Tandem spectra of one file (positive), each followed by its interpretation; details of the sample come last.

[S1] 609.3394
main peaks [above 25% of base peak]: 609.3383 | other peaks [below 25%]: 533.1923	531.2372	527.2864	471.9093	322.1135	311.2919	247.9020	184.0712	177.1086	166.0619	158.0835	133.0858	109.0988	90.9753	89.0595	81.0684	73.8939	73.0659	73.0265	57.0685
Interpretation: Ion formula probably C34H50NaO8+. This scan alone may not settle the call. Retention time: 5.3 min.

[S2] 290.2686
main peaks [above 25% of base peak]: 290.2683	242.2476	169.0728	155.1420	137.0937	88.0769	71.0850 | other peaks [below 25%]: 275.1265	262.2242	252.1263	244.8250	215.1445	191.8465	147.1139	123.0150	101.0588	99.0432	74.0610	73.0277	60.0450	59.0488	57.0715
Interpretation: Ion formula probably C16H36NO3+. Retention time: 5.6 min.

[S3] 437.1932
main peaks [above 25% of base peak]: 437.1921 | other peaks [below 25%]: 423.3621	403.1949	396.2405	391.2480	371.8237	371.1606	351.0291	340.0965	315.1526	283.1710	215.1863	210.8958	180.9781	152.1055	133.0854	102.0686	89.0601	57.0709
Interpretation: Ion formula probably C24H30NaO6+. This scan alone may not settle the call. Retention time: 5.6 min.

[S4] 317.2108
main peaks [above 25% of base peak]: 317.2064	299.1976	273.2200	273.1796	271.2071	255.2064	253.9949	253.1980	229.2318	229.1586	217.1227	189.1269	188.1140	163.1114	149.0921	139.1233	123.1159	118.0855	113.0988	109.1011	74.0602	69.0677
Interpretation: Precursor loses CO2 to 273.2200. Low-mass fragments fit 139.1233 C8H15N2+, 123.1159 C9H15+, 109.1011 C8H13+, 74.0602 C3H8NO+. Retention time: 5.8 min.

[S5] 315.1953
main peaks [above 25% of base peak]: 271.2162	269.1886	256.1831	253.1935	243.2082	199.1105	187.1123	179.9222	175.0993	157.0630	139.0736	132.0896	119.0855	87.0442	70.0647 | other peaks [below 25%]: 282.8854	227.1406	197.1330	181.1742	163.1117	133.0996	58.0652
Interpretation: Precursor loses CH2O2 to 269.1886. Low-mass fragments fit 163.1117 C11H15O+, 119.0855 C9H11+, 87.0442 C4H7O2+, 70.0647 C4H8N+, 58.0652 C3H8N+. Retention time: 5.8 min.

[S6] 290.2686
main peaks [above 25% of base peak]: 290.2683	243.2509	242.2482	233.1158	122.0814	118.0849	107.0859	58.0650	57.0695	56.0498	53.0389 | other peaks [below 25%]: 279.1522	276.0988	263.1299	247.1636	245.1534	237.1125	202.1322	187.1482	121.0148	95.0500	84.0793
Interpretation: Ion formula probably C16H36NO3+. Retention time: 5.9 min.

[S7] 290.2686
main peaks [above 25% of base peak]: 290.2690 [C16H36NO3+ precursor]	242.2490 [C15H32NO+]	122.0805 [C4H12NO3+]	88.0749 [C4H10NO+]	74.0594 [C3H8NO+] | other peaks [below 25%]: 244.2554	243.2494	233.1514	214.1982	165.0941	156.1371	152.1163	118.0856 [C5H12NO2+]	86.0619	85.1012 [C6H13+]	80.9481	73.0293 [C3H5O2+]	71.0863 [C5H11+]	58.0649 [C3H8N+]	57.0709	56.0504 [C3H6N+]	55.0546 [C4H7+]
Interpretation: [M+H]+ of C16H35NO3; a weak lead is N,N-bis(2-hydroxyethyl)dodecan-1-amine oxide, CCCCCCCCCCCC[N+]([O-])(CCO)CCO or something close to it. Class: Organonitrogen compounds. Retention time: 6.6 min.
Possible structures for C16H35NO3 [M+H]+ (probability): N,N-bis(2-hydroxyethyl)dodecan-1-amine oxide, CCCCCCCCCCCC[N+]([O-])(CCO)CCO (0.30); something else (0.70)

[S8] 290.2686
main peaks [above 25% of base peak]: 290.2679 [C16H36NO3+ precursor]	242.2472 [C15H32NO+]	122.0802 [C4H12NO3+]	74.0589	56.0496 [C3H6N+] | other peaks [below 25%]: 273.2655	273.0966	243.2511	240.1226	234.1348	205.0733	201.8248	156.1368	133.0748	107.0898	94.0630	88.0747 [C4H10NO+]	86.0644	60.0438 [C2H6NO+]	58.0654 [C3H8N+]	57.0698 [C4H9+]	52.9482
Interpretation: Likely formula C16H35NO3 ([M+H]+, ion C16H36NO3+). This scan alone may not settle the call. Retention time: 7.0 min.
Possible structures (probability): 16-hydroxypalmitic acid, O=C(O)CCCCCCCCCCCCCCCO as [M+NH4]+ (0.09); 1-(decylamino)-3-(2-methoxyethoxy)propan-2-ol, CCCCCCCCCCNCC(O)COCCOC as [M+H]+ (0.03); 1-[2-(2-hydroxyethylamino)ethoxy]-6-propylnonan-2-ol, CCCC(CCC)CCCC(O)COCCNCCO as [M+H]+ (0.03); something else (0.85)

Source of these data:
Organism or sample type: Tunicata
Mass spectrometer: 6545 Q-TOF LC/MS
Preparation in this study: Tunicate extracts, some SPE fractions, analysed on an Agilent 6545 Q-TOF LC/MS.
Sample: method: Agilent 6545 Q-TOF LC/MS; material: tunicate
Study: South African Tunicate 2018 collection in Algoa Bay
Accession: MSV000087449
